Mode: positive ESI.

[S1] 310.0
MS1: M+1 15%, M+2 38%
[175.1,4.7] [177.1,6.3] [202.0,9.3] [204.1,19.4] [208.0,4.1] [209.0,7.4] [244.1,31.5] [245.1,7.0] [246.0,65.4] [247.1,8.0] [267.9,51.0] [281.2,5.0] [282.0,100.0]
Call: Reads as inorganic or metal-containing ion. A better scan would help confirm this. Retention 0.1 min. Collision energy 35.

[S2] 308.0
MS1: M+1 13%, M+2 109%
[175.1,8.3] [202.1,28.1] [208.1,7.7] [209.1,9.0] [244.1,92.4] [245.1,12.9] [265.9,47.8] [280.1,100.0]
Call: Reads as inorganic or metal-containing ion. A better scan would help confirm this. Retention 0.1 min. Collision energy 35.

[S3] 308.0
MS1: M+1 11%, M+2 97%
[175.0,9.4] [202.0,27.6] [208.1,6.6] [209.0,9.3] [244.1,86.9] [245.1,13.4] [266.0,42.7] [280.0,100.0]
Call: Reads as inorganic or metal-containing ion. A better scan would help confirm this. Retention 0.6 min. Collision energy 35.

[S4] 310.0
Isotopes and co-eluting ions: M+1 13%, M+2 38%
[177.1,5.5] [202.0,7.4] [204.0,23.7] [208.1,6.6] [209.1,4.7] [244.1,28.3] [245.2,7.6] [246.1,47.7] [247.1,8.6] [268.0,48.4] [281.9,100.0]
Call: Reads as inorganic or metal-containing ion. A better scan would help confirm this. Retention 0.7 min. Collision energy 35.

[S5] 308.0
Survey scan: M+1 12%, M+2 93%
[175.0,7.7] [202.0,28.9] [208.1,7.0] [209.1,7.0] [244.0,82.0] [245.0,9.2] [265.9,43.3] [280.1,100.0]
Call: Reads as inorganic or metal-containing ion. A better scan would help confirm this. Retention 1.2 min. Collision energy 35.

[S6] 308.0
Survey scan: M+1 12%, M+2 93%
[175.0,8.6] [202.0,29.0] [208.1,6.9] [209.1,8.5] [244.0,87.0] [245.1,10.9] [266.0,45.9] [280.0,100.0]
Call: Reads as inorganic or metal-containing ion. A better scan would help confirm this. Retention 1.7 min. Collision energy 35.

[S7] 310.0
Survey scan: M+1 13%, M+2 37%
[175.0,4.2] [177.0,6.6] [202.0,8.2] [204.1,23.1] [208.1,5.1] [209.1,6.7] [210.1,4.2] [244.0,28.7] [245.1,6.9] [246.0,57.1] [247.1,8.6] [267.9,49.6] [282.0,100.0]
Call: Reads as inorganic or metal-containing ion. A better scan would help confirm this. Retention 1.7 min. Collision energy 35.

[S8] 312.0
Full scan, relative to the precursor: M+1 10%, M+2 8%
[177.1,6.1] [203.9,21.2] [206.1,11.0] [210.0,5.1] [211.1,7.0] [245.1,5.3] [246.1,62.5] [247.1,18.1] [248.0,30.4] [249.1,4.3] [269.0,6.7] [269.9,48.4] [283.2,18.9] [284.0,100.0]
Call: Reads as inorganic or metal-containing ion. A better scan would help confirm this. Retention 1.9 min. Collision energy 35.

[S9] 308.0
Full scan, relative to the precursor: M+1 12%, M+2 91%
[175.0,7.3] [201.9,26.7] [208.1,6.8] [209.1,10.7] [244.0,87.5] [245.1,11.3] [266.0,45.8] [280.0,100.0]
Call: Reads as inorganic or metal-containing ion. A better scan would help confirm this. Retention 2.0 min. Collision energy 35.

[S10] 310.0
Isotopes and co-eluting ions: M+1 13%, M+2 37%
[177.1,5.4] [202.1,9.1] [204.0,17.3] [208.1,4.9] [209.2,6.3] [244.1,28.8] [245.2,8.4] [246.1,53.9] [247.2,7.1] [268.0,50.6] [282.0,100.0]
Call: Reads as inorganic or metal-containing ion. Retention 2.3 min. Collision energy 35.

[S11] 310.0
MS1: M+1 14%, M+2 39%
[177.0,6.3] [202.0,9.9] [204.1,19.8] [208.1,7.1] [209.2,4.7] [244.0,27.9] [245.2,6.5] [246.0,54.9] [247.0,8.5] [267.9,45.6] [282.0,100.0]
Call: Reads as inorganic or metal-containing ion. A better scan would help confirm this. Retention 2.7 min. Collision energy 35.

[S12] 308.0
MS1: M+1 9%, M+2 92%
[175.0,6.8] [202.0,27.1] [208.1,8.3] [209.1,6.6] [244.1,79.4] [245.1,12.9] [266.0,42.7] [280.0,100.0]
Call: Reads as inorganic or metal-containing ion. A better scan would help confirm this. Retention 2.8 min. Collision energy 35.

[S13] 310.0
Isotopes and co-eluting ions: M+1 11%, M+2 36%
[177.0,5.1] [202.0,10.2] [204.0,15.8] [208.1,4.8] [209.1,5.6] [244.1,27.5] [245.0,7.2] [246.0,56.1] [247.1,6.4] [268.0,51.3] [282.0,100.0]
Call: Reads as inorganic or metal-containing ion. A better scan would help confirm this. Retention 3.4 min. Collision energy 35.

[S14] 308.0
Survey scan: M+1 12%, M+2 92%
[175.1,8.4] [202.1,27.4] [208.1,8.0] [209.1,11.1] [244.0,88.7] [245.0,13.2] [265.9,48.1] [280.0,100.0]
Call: Reads as inorganic or metal-containing ion. A better scan would help confirm this. Retention 3.4 min. Collision energy 35.

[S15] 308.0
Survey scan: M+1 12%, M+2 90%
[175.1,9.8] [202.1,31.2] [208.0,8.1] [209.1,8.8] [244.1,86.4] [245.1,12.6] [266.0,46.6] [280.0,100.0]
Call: Reads as inorganic or metal-containing ion. A better scan would help confirm this. Retention 3.8 min. Collision energy 35.

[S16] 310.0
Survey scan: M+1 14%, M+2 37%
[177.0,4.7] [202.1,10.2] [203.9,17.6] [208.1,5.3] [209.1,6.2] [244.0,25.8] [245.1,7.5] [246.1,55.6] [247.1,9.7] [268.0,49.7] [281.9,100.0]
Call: Reads as inorganic or metal-containing ion. A better scan would help confirm this. Retention 3.8 min. Collision energy 35.

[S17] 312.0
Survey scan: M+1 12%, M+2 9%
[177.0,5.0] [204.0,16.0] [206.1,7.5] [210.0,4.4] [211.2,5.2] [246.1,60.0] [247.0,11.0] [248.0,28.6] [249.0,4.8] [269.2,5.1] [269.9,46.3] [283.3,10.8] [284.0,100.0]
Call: Reads as inorganic or metal-containing ion. A better scan would help confirm this. Retention 3.8 min. Collision energy 35.

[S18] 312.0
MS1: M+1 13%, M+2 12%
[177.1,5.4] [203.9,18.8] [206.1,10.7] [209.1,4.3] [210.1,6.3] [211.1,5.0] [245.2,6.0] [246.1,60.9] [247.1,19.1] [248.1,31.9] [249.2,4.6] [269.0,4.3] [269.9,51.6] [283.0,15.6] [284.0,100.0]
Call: Reads as inorganic or metal-containing ion. A better scan would help confirm this. Retention 4.2 min. Collision energy 35.

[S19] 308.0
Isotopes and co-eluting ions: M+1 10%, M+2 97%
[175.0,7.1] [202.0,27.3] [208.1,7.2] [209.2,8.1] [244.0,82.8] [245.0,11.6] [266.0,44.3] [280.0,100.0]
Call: Reads as inorganic or metal-containing ion. A better scan would help confirm this. Retention 4.3 min. Collision energy 35.

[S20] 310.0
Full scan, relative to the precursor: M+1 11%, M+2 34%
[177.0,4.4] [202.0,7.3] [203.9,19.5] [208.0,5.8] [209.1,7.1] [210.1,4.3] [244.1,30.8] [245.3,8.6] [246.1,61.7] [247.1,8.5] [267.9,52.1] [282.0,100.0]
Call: Reads as inorganic or metal-containing ion. A better scan would help confirm this. Retention 4.3 min. Collision energy 35.

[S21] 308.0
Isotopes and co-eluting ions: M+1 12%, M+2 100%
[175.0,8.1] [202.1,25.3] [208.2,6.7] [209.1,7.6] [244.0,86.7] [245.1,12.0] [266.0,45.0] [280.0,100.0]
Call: Reads as inorganic or metal-containing ion. A better scan would help confirm this. Retention 4.9 min. Collision energy 35.

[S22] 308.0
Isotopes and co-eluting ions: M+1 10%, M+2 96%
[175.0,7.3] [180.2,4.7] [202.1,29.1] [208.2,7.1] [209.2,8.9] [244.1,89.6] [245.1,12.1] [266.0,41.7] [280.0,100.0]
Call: Reads as inorganic or metal-containing ion. A better scan would help confirm this. Retention 5.3 min. Collision energy 35.

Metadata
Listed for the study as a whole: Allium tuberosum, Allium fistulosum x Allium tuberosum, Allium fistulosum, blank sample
MS platform: LTQ-FT (Thermo Fisher Scientific)
Run details: cultivar: Kinumidori; tissue: leaf; organism: Allium tuberosum
Title: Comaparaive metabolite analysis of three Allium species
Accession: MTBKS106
